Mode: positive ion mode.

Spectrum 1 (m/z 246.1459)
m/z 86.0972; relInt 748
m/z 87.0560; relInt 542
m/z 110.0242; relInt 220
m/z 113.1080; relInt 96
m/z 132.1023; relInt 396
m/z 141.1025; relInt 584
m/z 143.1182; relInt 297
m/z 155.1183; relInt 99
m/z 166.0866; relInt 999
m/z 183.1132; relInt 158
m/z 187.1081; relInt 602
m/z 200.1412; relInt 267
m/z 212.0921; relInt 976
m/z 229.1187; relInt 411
Neutral losses: NH3 to 229.1187, CH2O2 to 200.1412. [M+H]+ of C10H19N3O4; a weak lead is Asn-Leu, CC(C)CC(NC(=O)C(N)CC(N)=O)C(=O)O or something close to it. Likely class: Carboxylic acids and derivatives. Eluted at 61 s.
Chance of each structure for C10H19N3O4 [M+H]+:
Asn-Leu, CC(C)CC(NC(=O)C(N)CC(N)=O)C(=O)O 40%
Asparaginyl-Isoleucine, CCC(C)C(NC(=O)C(N)CC(N)=O)C(=O)O 5%
something else 55%

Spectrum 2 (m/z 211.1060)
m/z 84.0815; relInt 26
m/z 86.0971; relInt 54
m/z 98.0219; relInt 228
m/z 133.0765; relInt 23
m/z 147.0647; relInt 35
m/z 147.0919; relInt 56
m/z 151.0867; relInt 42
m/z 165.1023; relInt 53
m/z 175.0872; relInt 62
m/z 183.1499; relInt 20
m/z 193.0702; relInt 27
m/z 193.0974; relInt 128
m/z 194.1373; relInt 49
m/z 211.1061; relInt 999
Ion formula probably C8H16N2NaO3+. Eluted at 62 s.

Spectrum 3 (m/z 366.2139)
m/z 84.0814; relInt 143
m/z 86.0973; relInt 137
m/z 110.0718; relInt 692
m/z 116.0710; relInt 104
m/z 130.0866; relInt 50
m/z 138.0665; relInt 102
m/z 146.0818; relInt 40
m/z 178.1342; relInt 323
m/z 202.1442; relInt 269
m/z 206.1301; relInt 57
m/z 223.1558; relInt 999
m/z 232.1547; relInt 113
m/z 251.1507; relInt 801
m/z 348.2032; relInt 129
Neutral losses: H2O to 348.2032. Low-mass fragments fit 138.0665 C6H8N3O+, 116.0710 C5H10NO2+, 86.0973 C5H12N+, 84.0814 C5H10N+. Tentative formulas, best first: C17H28N5O4+ (95% of fragment height). If right, neutral C17H27N5O4, [M+H]+. Eluted at 63 s.

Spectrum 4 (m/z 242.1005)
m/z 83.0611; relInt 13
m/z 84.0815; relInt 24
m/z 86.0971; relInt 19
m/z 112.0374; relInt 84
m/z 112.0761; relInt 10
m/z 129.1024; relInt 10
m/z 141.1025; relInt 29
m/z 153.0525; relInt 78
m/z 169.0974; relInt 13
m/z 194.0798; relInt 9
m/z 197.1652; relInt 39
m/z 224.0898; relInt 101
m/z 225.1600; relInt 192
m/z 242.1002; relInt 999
Neutral losses: H2O to 224.0898. Composition C9H17NNaO5+; not identified further. Eluted at 64 s.

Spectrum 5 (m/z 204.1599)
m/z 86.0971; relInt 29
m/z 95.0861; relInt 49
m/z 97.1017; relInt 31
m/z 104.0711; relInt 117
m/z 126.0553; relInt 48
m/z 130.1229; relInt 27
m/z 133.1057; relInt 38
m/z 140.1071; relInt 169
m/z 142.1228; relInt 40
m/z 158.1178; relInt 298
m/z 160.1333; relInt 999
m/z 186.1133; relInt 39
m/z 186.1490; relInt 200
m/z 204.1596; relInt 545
Neutral losses: H2O to 186.1490, C2H6O to 158.1178. [M+H]+ of C10H21NO3; best candidate, uncertain: CCCCCCNC(C(=O)O)C(C)O. Likely class: Carboxylic acids and derivatives. Eluted at 64 s.
Chance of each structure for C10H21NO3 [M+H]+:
CCCCCCNC(C(=O)O)C(C)O 61%
2-(3-hydroxybutan-2-ylamino)-4-methylpentanoic acid, CC(C)CC(NC(C)C(C)O)C(=O)O 7%
something else 32%

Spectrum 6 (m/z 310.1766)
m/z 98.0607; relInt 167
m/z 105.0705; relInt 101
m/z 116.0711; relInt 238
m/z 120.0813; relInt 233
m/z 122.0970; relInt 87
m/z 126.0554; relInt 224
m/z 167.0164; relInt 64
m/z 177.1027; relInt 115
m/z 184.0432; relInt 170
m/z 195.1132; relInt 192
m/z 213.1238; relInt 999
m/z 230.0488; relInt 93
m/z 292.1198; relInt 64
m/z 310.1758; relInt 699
Likely Pro-Pro-Pro, O=C(O)C1CCCN1C(=O)C1CCCN1C(=O)C1CCCN1 or a close isomer (C15H23N3O4, [M+H]+). Likely class: Polypeptides. Eluted at 66 s.
Chance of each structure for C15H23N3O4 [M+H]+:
Pro-Pro-Pro, O=C(O)C1CCCN1C(=O)C1CCCN1C(=O)C1CCCN1 74%
something else 26%

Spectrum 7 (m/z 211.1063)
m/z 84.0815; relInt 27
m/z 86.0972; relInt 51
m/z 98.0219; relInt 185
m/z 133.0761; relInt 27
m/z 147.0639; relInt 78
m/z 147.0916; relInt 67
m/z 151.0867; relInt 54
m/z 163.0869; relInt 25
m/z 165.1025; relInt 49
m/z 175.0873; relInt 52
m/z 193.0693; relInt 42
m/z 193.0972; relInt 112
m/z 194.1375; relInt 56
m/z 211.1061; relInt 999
Ion formula probably C8H16N2NaO3+. Eluted at 67 s.

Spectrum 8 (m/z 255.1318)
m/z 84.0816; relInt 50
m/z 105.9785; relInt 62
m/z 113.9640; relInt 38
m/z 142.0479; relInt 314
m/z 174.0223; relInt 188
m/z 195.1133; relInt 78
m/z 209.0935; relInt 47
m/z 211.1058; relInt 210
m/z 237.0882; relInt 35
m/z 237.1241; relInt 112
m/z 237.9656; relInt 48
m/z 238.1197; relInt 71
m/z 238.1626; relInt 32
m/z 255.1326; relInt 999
Ion C10H20N2NaO4+, likely [M+Na]+ of C10H20N2O4; structure open. Likely class: Carboxylic acids and derivatives. A better scan would help confirm this. Eluted at 69 s.

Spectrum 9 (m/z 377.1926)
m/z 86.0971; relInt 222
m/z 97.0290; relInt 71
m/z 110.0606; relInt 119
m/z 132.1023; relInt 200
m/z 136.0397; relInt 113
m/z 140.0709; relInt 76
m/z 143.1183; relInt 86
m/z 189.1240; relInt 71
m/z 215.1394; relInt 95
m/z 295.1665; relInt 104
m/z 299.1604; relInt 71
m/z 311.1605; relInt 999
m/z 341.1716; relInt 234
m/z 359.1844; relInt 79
Neutral losses: 2 H2O to 341.1716. Ion formula probably C16H29N2O8+. Likely class: Carboxylic acids and derivatives. Eluted at 70 s.

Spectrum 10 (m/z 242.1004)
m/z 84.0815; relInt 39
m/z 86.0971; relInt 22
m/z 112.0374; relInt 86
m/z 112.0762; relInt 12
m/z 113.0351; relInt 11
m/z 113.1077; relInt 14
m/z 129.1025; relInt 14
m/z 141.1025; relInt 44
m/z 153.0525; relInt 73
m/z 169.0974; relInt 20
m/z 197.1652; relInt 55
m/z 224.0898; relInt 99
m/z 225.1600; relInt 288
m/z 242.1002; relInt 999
Neutral losses: H2O to 224.0898. Composition C9H17NNaO5+; not identified further. Eluted at 70 s.

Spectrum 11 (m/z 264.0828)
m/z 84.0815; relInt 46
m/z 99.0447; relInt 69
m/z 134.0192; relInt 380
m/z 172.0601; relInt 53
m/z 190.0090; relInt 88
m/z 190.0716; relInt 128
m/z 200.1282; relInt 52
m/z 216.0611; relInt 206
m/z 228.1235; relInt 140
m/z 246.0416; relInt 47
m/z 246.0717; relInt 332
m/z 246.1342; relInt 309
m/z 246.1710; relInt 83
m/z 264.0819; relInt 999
Neutral losses: H2O to 246.0717. Low-mass fragments fit 99.0447 C5H7O2+, 84.0815 C5H10N+. Eluted at 70 s.

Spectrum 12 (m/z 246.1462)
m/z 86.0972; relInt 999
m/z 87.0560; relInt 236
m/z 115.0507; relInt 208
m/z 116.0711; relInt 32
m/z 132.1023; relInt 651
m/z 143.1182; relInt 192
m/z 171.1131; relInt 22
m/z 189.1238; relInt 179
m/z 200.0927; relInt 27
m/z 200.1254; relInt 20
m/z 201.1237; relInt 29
[M+H]+ of C10H19N3O4; a weak lead is Gly-Gly-Leu, CC(C)CC(NC(=O)CNC(=O)CN)C(=O)O or something close to it. Likely class: Carboxylic acids and derivatives. Eluted at 71 s.
Chance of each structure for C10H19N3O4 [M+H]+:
Gly-Gly-Leu, CC(C)CC(NC(=O)CNC(=O)CN)C(=O)O 62%
Gly-Gly-Ile, CCC(C)C(NC(=O)CNC(=O)CN)C(=O)O 4%
something else 34%

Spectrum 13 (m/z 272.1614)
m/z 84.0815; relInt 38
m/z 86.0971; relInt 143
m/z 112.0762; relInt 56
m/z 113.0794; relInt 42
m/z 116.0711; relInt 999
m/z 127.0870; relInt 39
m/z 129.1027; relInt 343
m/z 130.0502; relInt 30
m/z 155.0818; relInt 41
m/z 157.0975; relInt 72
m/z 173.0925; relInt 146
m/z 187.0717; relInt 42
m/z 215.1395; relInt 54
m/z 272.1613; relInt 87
Ion formula probably C12H22N3O4+. Eluted at 72 s.

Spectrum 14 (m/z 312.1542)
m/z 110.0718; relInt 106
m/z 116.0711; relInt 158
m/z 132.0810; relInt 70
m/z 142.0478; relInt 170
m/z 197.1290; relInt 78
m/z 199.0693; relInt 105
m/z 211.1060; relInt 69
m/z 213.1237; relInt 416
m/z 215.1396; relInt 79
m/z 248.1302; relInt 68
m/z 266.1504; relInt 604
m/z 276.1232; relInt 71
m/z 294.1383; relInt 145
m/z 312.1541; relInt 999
Ion C12H23N3NaO5+, likely [M+Na]+ of C12H23N3O5; structure open. Another ion of the same compound would help confirm this. Eluted at 72 s.

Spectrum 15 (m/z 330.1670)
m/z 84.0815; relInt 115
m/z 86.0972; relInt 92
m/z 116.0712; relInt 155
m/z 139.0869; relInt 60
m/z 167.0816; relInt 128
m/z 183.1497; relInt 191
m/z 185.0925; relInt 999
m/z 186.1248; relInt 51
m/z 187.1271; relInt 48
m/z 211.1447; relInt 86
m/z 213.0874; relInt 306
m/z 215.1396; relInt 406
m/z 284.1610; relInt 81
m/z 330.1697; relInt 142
[M+H]+ of C14H23N3O6; a weak lead is Asp-Pro-Val, CC(C)C(NC(=O)C1CCCN1C(=O)C(N)CC(=O)O)C(=O)O or something close to it. Likely class: Carboxylic acids and derivatives. Eluted at 72 s.
Chance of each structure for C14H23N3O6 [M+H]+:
Asp-Pro-Val, CC(C)C(NC(=O)C1CCCN1C(=O)C(N)CC(=O)O)C(=O)O 63%
something else 37%

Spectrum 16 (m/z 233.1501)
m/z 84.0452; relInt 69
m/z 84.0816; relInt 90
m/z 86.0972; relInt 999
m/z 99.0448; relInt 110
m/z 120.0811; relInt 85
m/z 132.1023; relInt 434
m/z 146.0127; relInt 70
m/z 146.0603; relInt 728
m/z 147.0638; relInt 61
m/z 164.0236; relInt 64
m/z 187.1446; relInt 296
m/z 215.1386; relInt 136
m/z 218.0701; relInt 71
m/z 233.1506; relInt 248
Neutral losses: CH2O2 to 187.1446. Ion C10H21N2O4+, likely [M+H]+ of C10H20N2O4; structure open. Likely class: Carboxylic acids and derivatives. Eluted at 73 s.
Chance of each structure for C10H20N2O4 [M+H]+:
2-[(3-amino-2-hydroxybutanoyl)amino]-4-methylpentanoic acid, CC(C)CC(NC(=O)C(O)C(C)N)C(=O)O 14%
Thr-Ile, CCC(C)C(NC(=O)C(N)C(C)O)C(=O)O 3%
something else 83%

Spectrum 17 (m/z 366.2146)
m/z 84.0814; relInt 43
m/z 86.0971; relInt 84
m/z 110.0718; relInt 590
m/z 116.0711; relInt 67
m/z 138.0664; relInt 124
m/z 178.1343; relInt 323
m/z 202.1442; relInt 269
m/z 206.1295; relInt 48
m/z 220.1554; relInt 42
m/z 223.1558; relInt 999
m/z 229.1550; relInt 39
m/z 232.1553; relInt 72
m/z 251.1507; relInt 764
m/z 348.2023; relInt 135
Low-mass fragments fit 138.0664 C6H8N3O+, 116.0711 C5H10NO2+, 86.0971 C5H12N+. Tentative formulas, best first: C17H28N5O4+ (92% of fragment height). If right, neutral C17H27N5O4, [M+H]+. Eluted at 73 s.

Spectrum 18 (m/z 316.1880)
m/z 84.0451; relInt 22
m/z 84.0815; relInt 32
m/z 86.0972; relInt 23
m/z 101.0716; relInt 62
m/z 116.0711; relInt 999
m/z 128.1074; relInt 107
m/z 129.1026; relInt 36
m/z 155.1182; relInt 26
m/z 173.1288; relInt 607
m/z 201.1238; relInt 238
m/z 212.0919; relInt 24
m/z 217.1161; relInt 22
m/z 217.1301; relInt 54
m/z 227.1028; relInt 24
[M+H]+ of C14H25N3O5; a weak lead is Val-Thr-Pro, CC(C)C(N)C(=O)NC(C(=O)N1CCCC1C(=O)O)C(C)O or something close to it. Likely class: Carboxylic acids and derivatives. Eluted at 74 s.
Chance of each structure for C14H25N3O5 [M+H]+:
Thr-Val-Pro, CC(C)C(NC(=O)C(N)C(C)O)C(=O)N1CCCC1C(=O)O 29%
Val-Thr-Pro, CC(C)C(N)C(=O)NC(C(=O)N1CCCC1C(=O)O)C(C)O 5%
Leu-Ser-Pro, CC(C)CC(N)C(=O)NC(CO)C(=O)N1CCCC1C(=O)O 4%
Ser-Leu-Pro, CC(C)CC(NC(=O)C(N)CO)C(=O)N1CCCC1C(=O)O 4%
something else 58%

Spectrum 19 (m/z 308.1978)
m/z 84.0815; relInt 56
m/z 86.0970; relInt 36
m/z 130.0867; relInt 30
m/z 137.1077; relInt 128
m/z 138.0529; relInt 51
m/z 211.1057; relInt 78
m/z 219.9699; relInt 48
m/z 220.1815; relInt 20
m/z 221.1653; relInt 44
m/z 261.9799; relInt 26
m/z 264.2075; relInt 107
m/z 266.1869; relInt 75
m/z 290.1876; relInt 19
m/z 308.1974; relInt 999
Neutral losses: H2O to 290.1876, C2H2O to 266.1869, CO2 to 264.2075. Ion C16H26N3O3+, likely [M+H]+ of C16H25N3O3; structure open. Likely class: Carboxylic acids and derivatives. Eluted at 75 s.
Chance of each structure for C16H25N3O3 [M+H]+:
CC(=O)NC(CCCCNCCCc1cccnc1)C(=O)O (in silico) 15%
CC(=O)NC(CCCCN=c1cc(C)n(C)c(C)c1)C(=O)O (in silico) 3%
something else 82%

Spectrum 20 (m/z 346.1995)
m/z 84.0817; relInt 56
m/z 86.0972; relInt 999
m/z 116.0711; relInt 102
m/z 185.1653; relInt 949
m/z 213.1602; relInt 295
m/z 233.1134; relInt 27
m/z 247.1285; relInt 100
Ion C15H28N3O6+, likely [M+H]+ of C15H27N3O6; structure open. Likely class: Polypeptides. Eluted at 75 s.
Chance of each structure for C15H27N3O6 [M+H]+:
Leu-Val-Asp, CC(C)CC(N)C(=O)NC(C(=O)NC(CC(=O)O)C(=O)O)C(C)C 30%
Ile-Val-Asp, CCC(C)C(N)C(=O)NC(C(=O)NC(CC(=O)O)C(=O)O)C(C)C 10%
something else 60%

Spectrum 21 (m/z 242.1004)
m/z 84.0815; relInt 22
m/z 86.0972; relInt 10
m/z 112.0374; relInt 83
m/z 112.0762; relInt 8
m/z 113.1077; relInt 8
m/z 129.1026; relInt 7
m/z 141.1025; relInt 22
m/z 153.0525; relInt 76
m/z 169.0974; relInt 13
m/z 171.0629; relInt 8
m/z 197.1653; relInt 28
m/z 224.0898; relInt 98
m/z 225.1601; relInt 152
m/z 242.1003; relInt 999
Neutral losses: H2O to 224.0898. Likely pantothenic acid, CC(C)(CO)C(O)C(=O)NCCC(=O)O (C9H17NO5, [M+Na]+). Likely class: Organooxygen compounds. Eluted at 75 s.
Chance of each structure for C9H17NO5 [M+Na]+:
pantothenic acid, CC(C)(CO)C(O)C(=O)NCCC(=O)O 77%
3-[(2,4-dihydroxy-4-methylpentanoyl)amino]propanoic acid, CC(C)(O)CC(O)C(=O)NCCC(=O)O 6%
CC(C)(CO)C(O)C(=O)OCCC(N)=O 5%
something else 12%

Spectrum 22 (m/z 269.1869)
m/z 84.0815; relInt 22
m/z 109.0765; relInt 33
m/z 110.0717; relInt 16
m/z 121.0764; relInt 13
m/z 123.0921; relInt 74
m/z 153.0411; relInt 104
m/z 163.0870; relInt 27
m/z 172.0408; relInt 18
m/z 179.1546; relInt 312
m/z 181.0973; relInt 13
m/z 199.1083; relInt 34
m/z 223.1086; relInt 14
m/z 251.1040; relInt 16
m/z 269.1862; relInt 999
Low-mass fragments fit 123.0921 C7H11N2+, 109.0765 C6H9N2+, 84.0815 C5H10N+. Eluted at 76 s.

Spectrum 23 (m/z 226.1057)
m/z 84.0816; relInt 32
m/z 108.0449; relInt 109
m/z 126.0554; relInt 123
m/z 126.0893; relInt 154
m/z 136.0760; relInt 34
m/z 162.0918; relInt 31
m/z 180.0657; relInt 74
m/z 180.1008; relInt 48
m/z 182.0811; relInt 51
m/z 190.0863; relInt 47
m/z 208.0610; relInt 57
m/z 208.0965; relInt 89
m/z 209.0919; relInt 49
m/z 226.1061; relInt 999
Neutral losses: H2O to 208.0965, CH2O2 to 180.1008. Ion formula probably C9H17NNaO4+. Eluted at 77 s.
Chance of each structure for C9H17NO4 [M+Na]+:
4-(5-hydroxypentylamino)-4-oxobutanoic acid, O=C(O)CCC(=O)NCCCCCO 28%
something else 72%

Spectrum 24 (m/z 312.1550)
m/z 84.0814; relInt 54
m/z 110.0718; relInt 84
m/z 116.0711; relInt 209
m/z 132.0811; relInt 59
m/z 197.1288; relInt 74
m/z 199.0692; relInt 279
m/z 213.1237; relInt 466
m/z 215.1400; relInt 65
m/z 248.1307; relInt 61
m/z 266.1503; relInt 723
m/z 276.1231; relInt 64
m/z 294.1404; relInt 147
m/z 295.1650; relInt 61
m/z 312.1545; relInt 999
Neutral losses: CH2O2 to 266.1503. Ion C12H23N3NaO5+, likely [M+Na]+ of C12H23N3O5; structure open. Another ion of the same compound would help confirm this. Eluted at 78 s.

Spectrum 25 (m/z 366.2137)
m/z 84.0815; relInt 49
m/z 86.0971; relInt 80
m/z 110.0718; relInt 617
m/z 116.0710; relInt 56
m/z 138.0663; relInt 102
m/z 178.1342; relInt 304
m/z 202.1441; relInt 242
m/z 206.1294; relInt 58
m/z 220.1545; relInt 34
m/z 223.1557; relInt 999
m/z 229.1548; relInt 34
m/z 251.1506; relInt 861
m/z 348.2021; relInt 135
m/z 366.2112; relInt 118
Low-mass fragments fit 138.0663 C6H8N3O+, 116.0710 C5H10NO2+, 86.0971 C5H12N+. Tentative formulas, best first: C17H28N5O4+ (95% of fragment height). If right, neutral C17H27N5O4, [M+H]+. Eluted at 79 s.

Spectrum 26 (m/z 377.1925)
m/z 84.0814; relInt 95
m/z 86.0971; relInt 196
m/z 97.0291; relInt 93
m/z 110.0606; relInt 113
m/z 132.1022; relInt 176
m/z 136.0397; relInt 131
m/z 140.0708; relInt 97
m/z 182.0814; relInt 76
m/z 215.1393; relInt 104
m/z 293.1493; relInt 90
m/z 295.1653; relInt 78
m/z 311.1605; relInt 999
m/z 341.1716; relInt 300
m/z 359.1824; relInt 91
Neutral losses: 2 H2O to 341.1716, C6H10O5 to 215.1393. Ion formula probably C16H29N2O8+. Likely class: Carboxylic acids and derivatives. Eluted at 80 s.

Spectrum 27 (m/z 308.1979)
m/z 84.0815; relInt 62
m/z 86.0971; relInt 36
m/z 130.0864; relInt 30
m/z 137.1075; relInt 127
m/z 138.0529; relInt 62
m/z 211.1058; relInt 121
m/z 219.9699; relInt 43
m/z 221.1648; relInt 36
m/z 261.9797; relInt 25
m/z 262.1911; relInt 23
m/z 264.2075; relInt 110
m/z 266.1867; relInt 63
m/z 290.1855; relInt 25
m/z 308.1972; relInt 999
Neutral losses: C2H2O to 266.1867, CO2 to 264.2075. Ion C16H26N3O3+, likely [M+H]+ of C16H25N3O3; structure open. Likely class: Carboxylic acids and derivatives. Eluted at 81 s.
Chance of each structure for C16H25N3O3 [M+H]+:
CC(=O)NC(CCCCNCCCc1cccnc1)C(=O)O (in silico) 15%
CC(=O)NC(CCCCN=c1cc(C)n(C)c(C)c1)C(=O)O (in silico) 3%
something else 82%

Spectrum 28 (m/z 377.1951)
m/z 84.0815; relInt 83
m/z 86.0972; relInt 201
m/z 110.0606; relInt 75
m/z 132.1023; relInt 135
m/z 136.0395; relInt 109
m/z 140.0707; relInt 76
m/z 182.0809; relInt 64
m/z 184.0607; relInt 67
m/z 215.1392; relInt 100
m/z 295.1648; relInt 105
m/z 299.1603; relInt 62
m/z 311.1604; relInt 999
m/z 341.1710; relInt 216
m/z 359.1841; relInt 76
Low-mass fragments fit 132.1023 C6H14NO2+, 110.0606 C6H8NO+, 86.0972 C5H12N+, 84.0815 C5H10N+. Eluted at 81 s.

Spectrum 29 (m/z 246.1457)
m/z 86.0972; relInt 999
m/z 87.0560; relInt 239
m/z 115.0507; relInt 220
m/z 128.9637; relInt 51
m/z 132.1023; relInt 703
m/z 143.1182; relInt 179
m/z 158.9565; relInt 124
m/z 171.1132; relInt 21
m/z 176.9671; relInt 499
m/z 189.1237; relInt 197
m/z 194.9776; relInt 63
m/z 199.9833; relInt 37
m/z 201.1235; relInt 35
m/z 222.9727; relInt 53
[M+H]+ of C10H19N3O4; a weak lead is Gly-Gly-Leu, CC(C)CC(NC(=O)CNC(=O)CN)C(=O)O or something close to it. Likely class: Carboxylic acids and derivatives. Eluted at 83 s.
Chance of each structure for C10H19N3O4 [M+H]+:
Gly-Gly-Leu, CC(C)CC(NC(=O)CNC(=O)CN)C(=O)O 59%
Gly-Gly-Ile, CCC(C)C(NC(=O)CNC(=O)CN)C(=O)O 4%
something else 37%

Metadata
Species: Mus musculus
Acquired on: Q Exactive
Preparation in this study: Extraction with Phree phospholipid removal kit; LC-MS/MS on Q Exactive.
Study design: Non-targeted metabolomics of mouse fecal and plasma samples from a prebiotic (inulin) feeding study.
Sample metadata: extract: Phree phospholipid removal kit; material: feces; treatment: inulin prebiotic
Study: Plasma and Fecal Samples
MassIVE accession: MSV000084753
